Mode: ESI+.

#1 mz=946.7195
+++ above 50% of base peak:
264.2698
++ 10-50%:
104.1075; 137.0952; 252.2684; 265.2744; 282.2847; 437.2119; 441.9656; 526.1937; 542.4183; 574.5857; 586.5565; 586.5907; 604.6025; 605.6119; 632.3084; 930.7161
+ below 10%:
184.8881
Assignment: Probably Hex2Cer 40:1;O2, C52H99NO13, as [M+H]+. Retention 391 s.
Assigned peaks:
  104.1075: C5H14NO+
  137.0952: C9H13O+
  252.2684: C17H34N+
  264.2698: C18H34N+
  586.5565: C39H72NO2+
  586.5907: C40H76NO+
  604.6025: C40H78NO2+

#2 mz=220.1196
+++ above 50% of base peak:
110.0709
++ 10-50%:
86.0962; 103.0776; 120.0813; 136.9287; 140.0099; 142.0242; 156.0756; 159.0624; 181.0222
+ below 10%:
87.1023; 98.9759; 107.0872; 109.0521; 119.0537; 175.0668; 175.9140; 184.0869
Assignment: Ion formula probably C9H18NO5+. A better scan would help confirm this. Some main peaks are unassigned, so the spectrum may be mixed. Retention 91 s.

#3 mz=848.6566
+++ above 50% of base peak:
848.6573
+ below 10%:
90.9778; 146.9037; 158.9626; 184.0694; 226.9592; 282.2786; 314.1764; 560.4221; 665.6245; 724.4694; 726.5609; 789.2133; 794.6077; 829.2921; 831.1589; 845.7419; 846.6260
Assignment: Ion formula probably C50H91NO7P+. A better scan would help confirm this. Retention 420 s.

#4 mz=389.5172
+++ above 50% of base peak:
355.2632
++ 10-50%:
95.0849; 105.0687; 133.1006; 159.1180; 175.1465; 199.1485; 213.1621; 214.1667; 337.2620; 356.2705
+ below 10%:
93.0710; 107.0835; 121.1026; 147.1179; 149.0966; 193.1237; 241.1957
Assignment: Low-mass fragments fit 149.0966 C10H13O+, 133.1006 C10H13+, 95.0849 C7H11+. Retention 300 s.

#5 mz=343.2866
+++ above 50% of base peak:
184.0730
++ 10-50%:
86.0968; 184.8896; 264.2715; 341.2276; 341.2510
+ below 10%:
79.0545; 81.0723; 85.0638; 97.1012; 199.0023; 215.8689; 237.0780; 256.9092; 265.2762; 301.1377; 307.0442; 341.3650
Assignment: Low-mass fragments fit 97.1012 C7H13+, 86.0968 C5H12N+, 79.0545 C6H7+. Retention 400 s.

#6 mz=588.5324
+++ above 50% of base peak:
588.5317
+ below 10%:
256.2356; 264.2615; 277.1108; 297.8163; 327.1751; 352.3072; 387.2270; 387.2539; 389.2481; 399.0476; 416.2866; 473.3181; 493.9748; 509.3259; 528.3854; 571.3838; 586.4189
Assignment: Ion formula C36H71NNaO3+; adduct and structure open. This ion alone may not settle the call. Retention 409 s.

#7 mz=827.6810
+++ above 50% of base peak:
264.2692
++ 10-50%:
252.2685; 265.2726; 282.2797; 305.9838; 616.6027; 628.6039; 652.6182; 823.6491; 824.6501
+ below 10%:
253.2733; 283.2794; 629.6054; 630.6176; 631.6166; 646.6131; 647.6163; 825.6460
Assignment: Probably HexCer 42:2;O3, C48H91NO9, as [M+H]+. What was isolated is the M+1 isotope of that ion. Retention 421 s.

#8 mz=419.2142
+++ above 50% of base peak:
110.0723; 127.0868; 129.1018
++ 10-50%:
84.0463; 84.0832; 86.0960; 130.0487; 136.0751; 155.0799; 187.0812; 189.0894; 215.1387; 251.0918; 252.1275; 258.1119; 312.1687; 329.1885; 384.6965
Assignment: Low-mass fragments fit 127.0868 C6H11N2O+, 86.0960 C5H12N+. Retention 133 s.

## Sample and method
Mass spectrometer: maXis
Extract: methanol
Time: 72 h anaerobic incubation
Method: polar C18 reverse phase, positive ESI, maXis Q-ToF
Run type: medium control
Project: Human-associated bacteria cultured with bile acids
